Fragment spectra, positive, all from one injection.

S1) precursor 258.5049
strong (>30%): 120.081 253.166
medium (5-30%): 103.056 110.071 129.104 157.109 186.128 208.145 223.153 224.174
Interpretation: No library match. No formula scored well. Eluted at 3.8 min.

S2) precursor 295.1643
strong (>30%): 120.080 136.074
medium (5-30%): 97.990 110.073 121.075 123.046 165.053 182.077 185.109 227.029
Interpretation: C15H23N2O4+; most likely C15H22N2O4 as [M+H]+. No structure assigned. Some main peaks are unassigned, so the spectrum may be mixed. Eluted at 2.5 min.

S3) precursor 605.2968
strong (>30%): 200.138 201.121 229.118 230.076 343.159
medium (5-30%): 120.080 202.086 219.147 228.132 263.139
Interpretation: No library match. No formula scored well. Small ions: 120.080 C8H10N+. Possible markers: 120.080 (phenylalanine immonium). Eluted at 3.7 min.

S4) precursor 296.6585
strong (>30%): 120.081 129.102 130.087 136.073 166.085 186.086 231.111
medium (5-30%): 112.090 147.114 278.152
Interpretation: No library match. No formula scored well. Eluted at 1.5 min.

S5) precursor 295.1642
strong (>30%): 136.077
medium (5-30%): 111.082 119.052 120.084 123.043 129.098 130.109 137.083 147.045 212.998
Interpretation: C15H23N2O4+; most likely C15H22N2O4 as [M+H]+. No structure assigned. Eluted at 2.6 min.

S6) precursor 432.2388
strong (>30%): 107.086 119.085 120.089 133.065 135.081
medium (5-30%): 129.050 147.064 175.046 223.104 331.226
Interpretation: Best ion formula, uncertain: C24H34NO6+. This scan alone may not settle the call. Estimated probability 0.63. Eluted at 5.6 min.
Peak assignments: 107.086 C8H11+; 119.085 C9H11+; 133.065 C9H9O+; 135.081 C9H11O+; 147.064 C6H11O4+; 331.226 C21H31O3+

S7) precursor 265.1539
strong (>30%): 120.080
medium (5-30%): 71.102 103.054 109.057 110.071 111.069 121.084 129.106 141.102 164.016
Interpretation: C14H21N2O3+; most likely C14H20N2O3 as [M+H]+. No structure assigned. Estimated probability 0.84. Eluted at 2.2 min.
Peak assignments: 103.054 C8H7+; 120.080 C8H10N+; 141.102 C7H13N2O+

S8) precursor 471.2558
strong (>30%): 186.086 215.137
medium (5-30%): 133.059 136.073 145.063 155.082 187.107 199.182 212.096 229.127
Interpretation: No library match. No formula scored well. Eluted at 2.7 min.

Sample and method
Sample origin: Homo sapiens
Mass spectrometer: maXis
Clinical group: cystic fibrosis
Treatment: uncultured sputum
Material: cystic fibrosis sputum
Dataset: WinCF pH Experiment Dec 2015
